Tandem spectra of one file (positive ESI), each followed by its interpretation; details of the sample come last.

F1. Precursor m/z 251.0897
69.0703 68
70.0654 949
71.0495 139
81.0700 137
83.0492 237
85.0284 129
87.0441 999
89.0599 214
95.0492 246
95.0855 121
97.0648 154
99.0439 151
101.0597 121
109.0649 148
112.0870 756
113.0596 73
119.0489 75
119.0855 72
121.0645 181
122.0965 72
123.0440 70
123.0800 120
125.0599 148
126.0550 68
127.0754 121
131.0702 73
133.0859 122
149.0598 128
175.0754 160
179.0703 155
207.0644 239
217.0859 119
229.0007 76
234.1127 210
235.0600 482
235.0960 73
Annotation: Small ions: 119.0855 C9H11+, 95.0855 C7H11+, 89.0599 C4H9O2+, 87.0441 C4H7O2+, 85.0284 C4H5O2+, 81.0700 C6H9+, 71.0495 C4H7O+, 70.0654 C4H8N+, 69.0703 C5H9+. Often a marker: 89.0599 (polyethylene glycol unit), 70.0654 (proline immonium); isomers are possible. Observed at 0.7 min.

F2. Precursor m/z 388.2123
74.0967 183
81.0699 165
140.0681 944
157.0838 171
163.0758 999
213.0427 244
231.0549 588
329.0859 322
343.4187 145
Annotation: Tentative composition C22H30NO5+. A better scan would help confirm this. Observed at 0.7 min.

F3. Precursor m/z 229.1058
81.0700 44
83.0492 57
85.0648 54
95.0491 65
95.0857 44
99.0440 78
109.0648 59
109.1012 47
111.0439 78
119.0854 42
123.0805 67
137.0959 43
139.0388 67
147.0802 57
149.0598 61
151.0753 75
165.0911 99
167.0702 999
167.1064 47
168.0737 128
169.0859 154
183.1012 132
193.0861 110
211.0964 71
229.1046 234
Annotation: C11H17O5+; most likely C11H16O5 as [M+H]+. No structure assigned. A better scan would help confirm this. Observed at 0.7 min.
Fragment ions: 81.0700 = C6H9+ | 83.0492 = C5H7O+ | 85.0648 = C5H9O+ | 95.0491 = C6H7O+ | 95.0857 = C7H11+ | 99.0440 = C5H7O2+ | 109.0648 = C7H9O+ | 109.1012 = C8H13+ | 111.0439 = C6H7O2+ | 119.0854 = C9H11+ | 137.0959 = C9H13O+ | 139.0388 = C7H7O3+ | 147.0802 = C10H11O+ | 149.0598 = C9H9O2+ | 151.0753 = C9H11O2+ | 165.0911 = C10H13O2+ | 167.0702 = C9H11O3+ | 167.1064 = C10H15O2+ | 169.0859 = C9H13O3+ | 183.1012 = C10H15O3+ | 193.0861 = C11H13O3+ | 211.0964 = C11H15O4+ | 229.1046 = C11H17O5+ (precursor)

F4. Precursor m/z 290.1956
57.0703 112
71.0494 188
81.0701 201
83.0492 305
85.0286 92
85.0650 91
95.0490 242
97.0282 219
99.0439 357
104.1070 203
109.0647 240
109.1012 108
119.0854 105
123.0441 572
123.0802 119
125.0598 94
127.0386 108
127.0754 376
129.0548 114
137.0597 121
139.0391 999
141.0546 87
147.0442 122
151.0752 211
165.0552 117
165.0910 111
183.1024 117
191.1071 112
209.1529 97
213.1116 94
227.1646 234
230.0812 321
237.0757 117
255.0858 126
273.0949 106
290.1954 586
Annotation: Tentative composition C14H28NO5+. A better scan would help confirm this. Observed at 0.7 min.
Fragment ions: 57.0703 = C4H9+ | 71.0494 = C4H7O+ | 81.0701 = C6H9+ | 83.0492 = C5H7O+ | 85.0286 = C4H5O2+ | 85.0650 = C5H9O+ | 95.0490 = C6H7O+ | 97.0282 = C5H5O2+ | 99.0439 = C5H7O2+ | 104.1070 = C5H14NO+ | 109.0647 = C7H9O+ | 109.1012 = C8H13+ | 119.0854 = C9H11+ | 123.0441 = C7H7O2+ | 125.0598 = C7H9O2+ | 127.0386 = C6H7O3+ | 127.0754 = C7H11O2+ | 129.0548 = C6H9O3+ | 137.0597 = C8H9O2+ | 139.0391 = C7H7O3+ | 141.0546 = C7H9O3+ | 147.0442 = C9H7O2+ | 151.0752 = C9H11O2+ | 191.1071 = C12H15O2+ | 209.1529 = C13H21O2+ | 213.1116 = C11H17O4+ | 227.1646 = C13H23O3+ | 290.1954 = C14H28NO5+ (precursor)

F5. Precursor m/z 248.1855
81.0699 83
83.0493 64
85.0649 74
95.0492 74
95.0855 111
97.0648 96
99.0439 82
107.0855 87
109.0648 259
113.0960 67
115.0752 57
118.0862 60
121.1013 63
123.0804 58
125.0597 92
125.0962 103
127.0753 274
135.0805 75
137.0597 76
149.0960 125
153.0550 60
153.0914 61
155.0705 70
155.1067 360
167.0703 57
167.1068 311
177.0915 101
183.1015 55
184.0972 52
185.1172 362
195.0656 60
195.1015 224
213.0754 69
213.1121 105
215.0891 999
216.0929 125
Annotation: Tentative composition C12H26NO4+. Observed at 0.7 min.
Fragment ions: 81.0699 = C6H9+ | 83.0493 = C5H7O+ | 85.0649 = C5H9O+ | 95.0492 = C6H7O+ | 95.0855 = C7H11+ | 97.0648 = C6H9O+ | 99.0439 = C5H7O2+ | 107.0855 = C8H11+ | 109.0648 = C7H9O+ | 113.0960 = C7H13O+ | 115.0752 = C6H11O2+ | 125.0597 = C7H9O2+ | 127.0753 = C7H11O2+ | 149.0960 = C10H13O+ | 153.0914 = C9H13O2+ | 155.1067 = C9H15O2+ | 167.1068 = C10H15O2+ | 185.1172 = C10H17O3+

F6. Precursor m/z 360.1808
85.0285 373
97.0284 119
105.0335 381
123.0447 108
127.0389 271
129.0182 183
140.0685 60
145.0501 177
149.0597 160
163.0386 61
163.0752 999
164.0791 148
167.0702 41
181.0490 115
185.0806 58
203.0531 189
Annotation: Composition C20H26NO5+; not identified further. A better scan would help confirm this. Observed at 0.6 min.
Fragment ions: 85.0285 = C4H5O2+ | 97.0284 = C5H5O2+ | 105.0335 = C7H5O+ | 123.0447 = C7H7O2+ | 127.0389 = C6H7O3+ | 129.0182 = C5H5O4+ | 145.0501 = C6H9O4+ | 149.0597 = C9H9O2+ | 163.0386 = C9H7O3+ | 163.0752 = C10H11O2+ | 167.0702 = C9H11O3+ | 181.0490 = C9H9O4+ | 185.0806 = C9H13O4+

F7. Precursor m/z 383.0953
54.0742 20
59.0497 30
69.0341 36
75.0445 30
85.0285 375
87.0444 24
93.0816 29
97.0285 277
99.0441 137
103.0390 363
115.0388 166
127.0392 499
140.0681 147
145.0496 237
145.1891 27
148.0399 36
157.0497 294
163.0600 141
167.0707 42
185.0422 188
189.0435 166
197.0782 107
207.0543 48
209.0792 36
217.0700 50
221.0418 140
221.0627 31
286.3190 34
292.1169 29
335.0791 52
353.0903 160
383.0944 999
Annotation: C15H20NaO10+; most likely C15H20O10 as [M+Na]+. No structure assigned. Observed at 0.8 min.
Fragment ions: 59.0497 = C3H7O+ | 69.0341 = C4H5O+ | 75.0445 = C3H7O2+ | 85.0285 = C4H5O2+ | 87.0444 = C4H7O2+ | 97.0285 = C5H5O2+ | 99.0441 = C5H7O2+ | 103.0390 = C4H7O3+ | 115.0388 = C5H7O3+ | 127.0392 = C6H7O3+ | 145.0496 = C6H9O4+ | 157.0497 = C7H9O4+ | 163.0600 = C6H11O5+ | 167.0707 = C9H11O3+ | 185.0422 = C6H10NaO5+ | 197.0782 = C8H14NaO4+ | 209.0792 = C9H14NaO4+ | 217.0700 = C9H13O6+ | 221.0418 = C9H10NaO5+ | 221.0627 = C6H14NaO7+ | 383.0944 = C15H20NaO10+ (precursor)

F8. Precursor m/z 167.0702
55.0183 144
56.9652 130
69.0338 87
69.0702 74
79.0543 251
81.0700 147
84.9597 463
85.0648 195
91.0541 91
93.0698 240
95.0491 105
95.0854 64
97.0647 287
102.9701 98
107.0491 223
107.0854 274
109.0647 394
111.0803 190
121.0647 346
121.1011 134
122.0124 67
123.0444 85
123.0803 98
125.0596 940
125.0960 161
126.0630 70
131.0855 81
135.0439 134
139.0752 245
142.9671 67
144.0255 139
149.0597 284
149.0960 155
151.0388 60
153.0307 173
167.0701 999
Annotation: C9H11O3+; most likely C9H10O3 as [M+H]+. No structure assigned. Observed at 0.8 min.
Chance of each structure for C9H10O3 [M+H]+: 3-(4-hydroxyphenyl)propionic acid, O=C(O)CCc1ccc(O)cc1 0.16 | 4,6,7,8-tetrahydro-3H-chromene-2,5-dione, O=C1CCC2=C(CCCC2=O)O1 0.04 | 3,4-dimethyl-5-(2-oxopropylidene)furan-2-one, CC(=O)C=C1OC(=O)C(C)=C1C 0.03 | Paeonol, COc1ccc(C(C)=O)c(O)c1 0.03 | none of these 0.74
Fragment ions: 55.0183 = C3H3O+ | 69.0338 = C4H5O+ | 69.0702 = C5H9+ | 79.0543 = C6H7+ | 81.0700 = C6H9+ | 85.0648 = C5H9O+ | 91.0541 = C7H7+ | 93.0698 = C7H9+ | 95.0491 = C6H7O+ | 95.0854 = C7H11+ | 97.0647 = C6H9O+ | 107.0491 = C7H7O+ | 109.0647 = C7H9O+ | 111.0803 = C7H11O+ | 121.0647 = C8H9O+ | 123.0444 = C7H7O2+ | 125.0596 = C7H9O2+ | 135.0439 = C8H7O2+ | 139.0752 = C8H11O2+ | 149.0597 = C9H9O2+ | 151.0388 = C8H7O3+ | 167.0701 = C9H11O3+ (precursor)

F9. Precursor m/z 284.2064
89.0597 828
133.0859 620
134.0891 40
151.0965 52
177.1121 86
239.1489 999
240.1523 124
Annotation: [M+NH4]+ of C12H26O6; best candidate, uncertain: 3,6,9,12,15-Pentaoxaheptadecan-1-ol, CCOCCOCCOCCOCCOCCO. Class: Organooxygen compounds. Observed at 0.8 min.
Chance of each structure for C12H26O6 [M+NH4]+: 3,6,9,12,15-Pentaoxaheptadecan-1-ol, CCOCCOCCOCCOCCOCCO 0.55 | none of these 0.45
Fragment ions: 89.0597 = C4H9O2+ | 151.0965 = C6H15O4+ | 239.1489 = C10H23O6+

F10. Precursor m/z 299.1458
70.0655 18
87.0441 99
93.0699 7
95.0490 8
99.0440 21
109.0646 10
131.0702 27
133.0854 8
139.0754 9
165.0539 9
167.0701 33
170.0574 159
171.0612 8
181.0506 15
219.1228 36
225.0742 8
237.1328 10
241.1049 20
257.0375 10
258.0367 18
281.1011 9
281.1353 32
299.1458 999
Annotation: Losses from the precursor: H2O to 281.1353. Small ions: 87.0441 C4H7O2+, 70.0655 C4H8N+. Observed at 0.8 min.

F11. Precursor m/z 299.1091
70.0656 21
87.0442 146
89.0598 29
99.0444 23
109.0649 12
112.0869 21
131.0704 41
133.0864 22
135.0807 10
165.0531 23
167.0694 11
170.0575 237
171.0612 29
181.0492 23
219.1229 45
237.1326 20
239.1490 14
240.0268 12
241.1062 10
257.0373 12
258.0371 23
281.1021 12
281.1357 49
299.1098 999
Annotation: Tentative composition C12H20NaO7+. A better scan would help confirm this. Observed at 0.8 min.
Chance of each structure for C12H20O7 [M+Na]+: Triethyl citrate, CCOC(=O)CC(O)(CC(=O)OCC)C(=O)OCC 0.21 | 3R-[3R-(3R-Hydroxybutyryloxy)-butyryloxy)buteric acid, CC(O)CC(=O)OC(C)CC(=O)OC(C)CC(=O)O 0.03 | none of these 0.76
Fragment ions: 87.0442 = C4H7O2+ | 89.0598 = C4H9O2+ | 99.0444 = C5H7O2+ | 109.0649 = C7H9O+ | 131.0704 = C6H11O3+ | 165.0531 = C7H10NaO3+ | 167.0694 = C9H11O3+ | 170.0575 = C8H10O4+• | 181.0492 = C9H9O4+ | 219.1229 = C10H19O5+ | 299.1098 = C12H20NaO7+ (precursor)

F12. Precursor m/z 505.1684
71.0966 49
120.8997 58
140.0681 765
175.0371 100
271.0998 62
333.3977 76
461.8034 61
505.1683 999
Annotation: Composition C23H30NaO11+; not identified further. A better scan would help confirm this. Observed at 0.7 min.

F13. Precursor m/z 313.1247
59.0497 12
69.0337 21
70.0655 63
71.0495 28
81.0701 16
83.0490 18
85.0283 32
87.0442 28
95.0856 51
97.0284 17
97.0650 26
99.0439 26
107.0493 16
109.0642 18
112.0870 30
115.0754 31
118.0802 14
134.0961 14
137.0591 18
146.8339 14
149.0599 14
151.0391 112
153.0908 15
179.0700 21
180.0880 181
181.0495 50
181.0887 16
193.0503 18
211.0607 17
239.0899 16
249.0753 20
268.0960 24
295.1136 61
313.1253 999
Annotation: Losses from the precursor: H2O to 295.1136. Small ions: 134.0961 C9H12N+, 95.0856 C7H11+, 87.0442 C4H7O2+, 85.0283 C4H5O2+, 81.0701 C6H9+, 71.0495 C4H7O+, 70.0655 C4H8N+, 59.0497 C3H7O+. Often a marker: 70.0655 (proline immonium); isomers are possible. Observed at 0.6 min.

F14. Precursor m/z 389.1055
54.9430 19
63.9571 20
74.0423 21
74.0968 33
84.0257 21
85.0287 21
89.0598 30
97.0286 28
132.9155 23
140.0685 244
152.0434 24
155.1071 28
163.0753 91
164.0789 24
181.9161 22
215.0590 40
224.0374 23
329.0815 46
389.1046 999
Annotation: Composition C14H22NaO11+; not identified further. This ion alone may not settle the call. Observed at 0.7 min.

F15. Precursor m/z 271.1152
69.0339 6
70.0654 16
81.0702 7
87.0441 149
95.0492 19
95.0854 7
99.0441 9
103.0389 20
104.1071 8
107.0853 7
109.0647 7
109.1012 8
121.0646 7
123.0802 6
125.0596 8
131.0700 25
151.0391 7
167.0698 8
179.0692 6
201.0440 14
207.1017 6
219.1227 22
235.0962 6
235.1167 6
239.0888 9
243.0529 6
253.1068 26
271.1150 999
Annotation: Small ions: 109.1012 C8H13+, 104.1071 C5H14NO+, 103.0389 C4H7O3+, 87.0441 C4H7O2+, 70.0654 C4H8N+. Observed at 0.8 min.

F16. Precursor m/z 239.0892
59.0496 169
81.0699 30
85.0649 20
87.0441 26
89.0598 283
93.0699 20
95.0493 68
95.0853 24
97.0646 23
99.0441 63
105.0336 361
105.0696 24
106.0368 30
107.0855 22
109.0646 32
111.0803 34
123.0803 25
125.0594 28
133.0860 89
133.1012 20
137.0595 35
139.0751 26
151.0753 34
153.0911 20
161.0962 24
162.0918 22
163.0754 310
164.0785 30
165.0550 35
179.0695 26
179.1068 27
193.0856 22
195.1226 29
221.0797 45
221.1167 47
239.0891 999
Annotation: Tentative composition C10H16NaO5+. A better scan would help confirm this. Observed at 0.8 min.
Fragment ions: 59.0496 = C3H7O+ | 81.0699 = C6H9+ | 85.0649 = C5H9O+ | 87.0441 = C4H7O2+ | 89.0598 = C4H9O2+ | 93.0699 = C7H9+ | 95.0493 = C6H7O+ | 95.0853 = C7H11+ | 97.0646 = C6H9O+ | 99.0441 = C5H7O2+ | 105.0336 = C7H5O+ | 105.0696 = C8H9+ | 107.0855 = C8H11+ | 109.0646 = C7H9O+ | 111.0803 = C7H11O+ | 125.0594 = C7H9O2+ | 137.0595 = C8H9O2+ | 139.0751 = C8H11O2+ | 151.0753 = C9H11O2+ | 153.0911 = C9H13O2+ | 163.0754 = C10H11O2+ | 165.0550 = C9H9O3+ | 179.0695 = C10H11O3+ | 221.0797 = C10H14NaO4+ | 239.0891 = C10H16NaO5+ (precursor)

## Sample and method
Sample origin: Homo sapiens
MS platform: Q Exactive
Method: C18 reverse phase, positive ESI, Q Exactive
Extract: ethanol-water (9:1)
Time: day 1
Material: oral cavity swab
Repository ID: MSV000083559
